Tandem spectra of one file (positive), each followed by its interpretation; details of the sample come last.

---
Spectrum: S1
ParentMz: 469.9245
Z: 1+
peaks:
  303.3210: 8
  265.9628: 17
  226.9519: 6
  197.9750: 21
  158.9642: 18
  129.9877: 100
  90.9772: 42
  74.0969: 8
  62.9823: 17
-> Reads as inorganic or metal-containing ion. It comes off at 12.9 min.

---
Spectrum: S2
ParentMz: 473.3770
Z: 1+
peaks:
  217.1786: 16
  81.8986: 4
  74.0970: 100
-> By mass alone: 74.0970 C4H12N+. Candidate ion formulas, none certain: C26H53N2O3S+, score 0.13. It comes off at 12.9 min.

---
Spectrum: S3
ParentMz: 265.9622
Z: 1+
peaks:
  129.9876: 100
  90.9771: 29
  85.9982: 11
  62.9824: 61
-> Reads as inorganic or metal-containing ion. It comes off at 12.9 min.

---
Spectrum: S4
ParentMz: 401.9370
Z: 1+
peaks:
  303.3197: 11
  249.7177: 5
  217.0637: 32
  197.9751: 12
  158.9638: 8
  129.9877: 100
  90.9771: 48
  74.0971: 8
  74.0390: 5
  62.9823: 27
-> Reads as inorganic or metal-containing ion. It comes off at 12.9 min.

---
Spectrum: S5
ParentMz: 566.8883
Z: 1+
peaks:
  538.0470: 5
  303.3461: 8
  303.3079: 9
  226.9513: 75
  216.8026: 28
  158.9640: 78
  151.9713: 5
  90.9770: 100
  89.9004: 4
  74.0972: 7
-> Reads as inorganic or metal-containing ion. It comes off at 12.9 min.

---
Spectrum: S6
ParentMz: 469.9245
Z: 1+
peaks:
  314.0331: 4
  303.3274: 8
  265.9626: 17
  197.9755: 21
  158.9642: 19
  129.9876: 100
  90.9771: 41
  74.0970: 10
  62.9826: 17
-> Reads as inorganic or metal-containing ion. It comes off at 12.9 min.

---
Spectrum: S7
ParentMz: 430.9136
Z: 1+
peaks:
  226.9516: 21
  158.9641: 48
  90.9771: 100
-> Likely salt cluster ion: C6H6O12Na7+. It comes off at 13.0 min.

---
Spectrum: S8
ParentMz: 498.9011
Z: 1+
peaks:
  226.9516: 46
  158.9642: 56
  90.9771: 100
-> Likely salt cluster ion: C7H3O10F6Na6+. It comes off at 13.0 min.

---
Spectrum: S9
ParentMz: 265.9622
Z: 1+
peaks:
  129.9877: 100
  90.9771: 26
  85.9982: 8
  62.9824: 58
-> Reads as inorganic or metal-containing ion. It comes off at 13.0 min.

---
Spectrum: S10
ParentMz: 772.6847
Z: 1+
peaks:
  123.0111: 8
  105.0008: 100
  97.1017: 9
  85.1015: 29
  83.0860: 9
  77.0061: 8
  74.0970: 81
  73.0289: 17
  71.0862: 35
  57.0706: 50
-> By mass alone: 97.1017 C7H13+, 85.1015 C6H13+, 83.0860 C6H11+, 74.0970 C4H12N+, 73.0289 C3H5O2+. It comes off at 13.0 min.

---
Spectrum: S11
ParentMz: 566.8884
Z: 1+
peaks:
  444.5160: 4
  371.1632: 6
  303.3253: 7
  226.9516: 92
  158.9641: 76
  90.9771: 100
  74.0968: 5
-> Reads as inorganic or metal-containing ion. It comes off at 13.0 min.

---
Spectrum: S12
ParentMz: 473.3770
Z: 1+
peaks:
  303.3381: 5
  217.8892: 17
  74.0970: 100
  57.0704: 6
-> By mass alone: 74.0970 C4H12N+, 57.0704 C4H9+. Candidate ion formulas, none certain: C26H53N2O3S+, score 0.21. It comes off at 13.1 min.

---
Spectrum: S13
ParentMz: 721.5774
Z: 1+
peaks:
  721.5676: 22
  397.2745: 100  # C21H42NaO3S+
  397.2201: 6
  373.1631: 8
  372.1628: 6
  371.1612: 19
  303.3336: 8
  217.1645: 22
-> Likely formula C42H82O5S ([M+Na]+, ion C42H82NaO5S+). Another ion of the same compound would help confirm this. It comes off at 13.1 min.

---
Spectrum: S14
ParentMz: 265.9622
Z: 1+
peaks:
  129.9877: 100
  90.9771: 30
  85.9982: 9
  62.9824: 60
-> Reads as inorganic or metal-containing ion. It comes off at 13.1 min.

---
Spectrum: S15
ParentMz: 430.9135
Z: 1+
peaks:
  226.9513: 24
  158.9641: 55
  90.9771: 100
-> Likely salt cluster ion: C6H6O12Na7+. It comes off at 13.1 min.

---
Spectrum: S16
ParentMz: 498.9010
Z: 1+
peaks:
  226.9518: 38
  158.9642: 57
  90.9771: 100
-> Likely salt cluster ion: C7H3O10F6Na6+. It comes off at 13.1 min.

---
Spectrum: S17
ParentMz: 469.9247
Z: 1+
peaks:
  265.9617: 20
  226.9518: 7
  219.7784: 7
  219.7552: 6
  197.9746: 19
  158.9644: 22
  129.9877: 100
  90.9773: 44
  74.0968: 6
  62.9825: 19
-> Reads as inorganic or metal-containing ion. It comes off at 13.1 min.

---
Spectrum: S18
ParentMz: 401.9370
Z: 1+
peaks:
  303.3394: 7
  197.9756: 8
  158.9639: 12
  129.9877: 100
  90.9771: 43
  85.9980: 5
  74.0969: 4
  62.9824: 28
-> Reads as inorganic or metal-containing ion. It comes off at 13.1 min.

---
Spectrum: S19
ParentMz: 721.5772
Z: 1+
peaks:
  721.5834: 21  # C42H82NaO5S+ precursor
  397.2745: 100  # C21H42NaO3S+
  373.1638: 5
  372.1642: 5
  371.1627: 13
  347.2922: 7  # C21H40NaO2+
  218.1628: 9
-> Tentative composition C42H82NaO5S+. Another ion of the same compound would help confirm this. It comes off at 13.2 min.

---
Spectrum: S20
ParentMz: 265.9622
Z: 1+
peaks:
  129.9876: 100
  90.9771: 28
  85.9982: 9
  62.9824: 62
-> Reads as inorganic or metal-containing ion. It comes off at 13.2 min.

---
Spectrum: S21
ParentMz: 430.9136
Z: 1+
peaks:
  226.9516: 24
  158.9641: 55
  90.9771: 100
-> Likely salt cluster ion: C6H6O12Na7+. It comes off at 13.2 min.

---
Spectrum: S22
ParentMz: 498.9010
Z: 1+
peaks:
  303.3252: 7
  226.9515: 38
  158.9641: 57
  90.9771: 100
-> Likely salt cluster ion: C7H3O10F6Na6+. It comes off at 13.2 min.

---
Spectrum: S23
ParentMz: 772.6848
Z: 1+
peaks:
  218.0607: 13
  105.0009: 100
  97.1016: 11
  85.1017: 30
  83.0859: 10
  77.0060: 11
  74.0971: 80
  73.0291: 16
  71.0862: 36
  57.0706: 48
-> By mass alone: 97.1016 C7H13+, 85.1017 C6H13+, 83.0859 C6H11+, 74.0971 C4H12N+, 71.0862 C5H11+. It comes off at 13.2 min.

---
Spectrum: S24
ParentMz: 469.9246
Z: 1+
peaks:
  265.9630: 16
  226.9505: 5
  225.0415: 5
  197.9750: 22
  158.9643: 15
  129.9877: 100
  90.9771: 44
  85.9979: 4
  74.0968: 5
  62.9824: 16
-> Reads as inorganic or metal-containing ion. It comes off at 13.2 min.

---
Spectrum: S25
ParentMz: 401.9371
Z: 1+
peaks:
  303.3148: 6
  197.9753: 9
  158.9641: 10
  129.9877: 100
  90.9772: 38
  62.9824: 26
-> Reads as inorganic or metal-containing ion. It comes off at 13.2 min.

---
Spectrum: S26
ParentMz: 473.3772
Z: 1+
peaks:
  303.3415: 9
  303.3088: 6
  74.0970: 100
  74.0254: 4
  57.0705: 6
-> By mass alone: 74.0970 C4H12N+. Candidate ion formulas, none certain: C26H53N2O3S+, score 0.11. It comes off at 13.3 min.

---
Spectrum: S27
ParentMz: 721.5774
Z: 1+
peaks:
  721.5825: 23  # C42H82NaO5S+ precursor
  397.2747: 100  # C21H42NaO3S+
  371.1615: 7
  347.2910: 4
  218.1657: 11
-> Tentative composition C42H82NaO5S+. Another ion of the same compound would help confirm this. It comes off at 13.3 min.

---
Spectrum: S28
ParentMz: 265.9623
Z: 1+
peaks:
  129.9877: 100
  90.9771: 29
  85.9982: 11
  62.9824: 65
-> Reads as inorganic or metal-containing ion. It comes off at 13.3 min.

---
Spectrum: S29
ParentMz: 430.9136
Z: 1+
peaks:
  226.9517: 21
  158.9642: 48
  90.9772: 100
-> Likely salt cluster ion: C6H6O12Na7+. It comes off at 13.3 min.

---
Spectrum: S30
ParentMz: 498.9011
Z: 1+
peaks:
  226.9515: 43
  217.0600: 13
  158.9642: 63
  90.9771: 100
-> Likely salt cluster ion: C7H3O10F6Na6+. It comes off at 13.3 min.

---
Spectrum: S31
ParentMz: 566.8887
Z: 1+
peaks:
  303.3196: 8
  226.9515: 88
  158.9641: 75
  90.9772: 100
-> Reads as inorganic or metal-containing ion. It comes off at 13.3 min.

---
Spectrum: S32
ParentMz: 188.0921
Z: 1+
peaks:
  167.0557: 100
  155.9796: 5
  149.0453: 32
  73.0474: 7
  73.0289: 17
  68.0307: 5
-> Reads as siloxane background ion. It comes off at 13.3 min.

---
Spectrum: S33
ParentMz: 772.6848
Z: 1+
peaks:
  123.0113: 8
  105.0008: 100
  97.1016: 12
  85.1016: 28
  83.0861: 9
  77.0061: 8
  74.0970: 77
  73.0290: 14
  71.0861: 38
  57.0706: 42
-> By mass alone: 97.1016 C7H13+, 85.1016 C6H13+, 83.0861 C6H11+, 74.0970 C4H12N+, 71.0861 C5H11+. It comes off at 13.3 min.

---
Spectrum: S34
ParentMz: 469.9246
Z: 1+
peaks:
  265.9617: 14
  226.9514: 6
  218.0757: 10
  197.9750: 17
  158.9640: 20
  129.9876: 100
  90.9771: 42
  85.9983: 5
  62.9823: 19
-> Reads as inorganic or metal-containing ion. It comes off at 13.3 min.

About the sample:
Source given for the study: environmental samples
Instrument: Q Exactive HF
Preparation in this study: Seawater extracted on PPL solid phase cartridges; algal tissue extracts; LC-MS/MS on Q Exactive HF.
Material: seawater dissolved organic matter
Extract: PPL solid phase extraction
Water position: Mid_water
Setting: kelp forest site 1
Study: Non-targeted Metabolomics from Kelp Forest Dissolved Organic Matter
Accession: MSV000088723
